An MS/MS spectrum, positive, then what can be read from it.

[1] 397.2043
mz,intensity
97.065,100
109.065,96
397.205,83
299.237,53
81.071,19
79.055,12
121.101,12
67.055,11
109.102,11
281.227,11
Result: Ion C21H33O5S+, likely [M+H]+ of C21H32O5S; structure open. Likely class: Steroids and steroid derivatives. (p = 0.86). Energy setting: 27.5.
Fragment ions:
397.205 C21H33O5S+ precursor
299.237 C21H31O+ (H2O4S lost)
121.101 C9H13+
109.102 C8H13+
109.065 C7H9O+
97.065 C6H9O+
81.071 C6H9+
79.055 C6H7+
67.055 C5H7+
Possible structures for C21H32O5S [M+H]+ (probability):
0.35 pregnenolone sulfate, CC(=O)C1CCC2C3CC=C4CC(OS(=O)(=O)O)CCC4(C)C3CCC12C
0.06 COS(=O)C12CCC3C4CCC(OC(C)=O)C4(C)CCC3C1(C)CCC2=O
0.59 not listed

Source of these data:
Study organism: Coffea arabica
MS platform: Q Exactive
Dataset: Reference metabolome of Coffea arabica, several tissues, redundant spectra removed
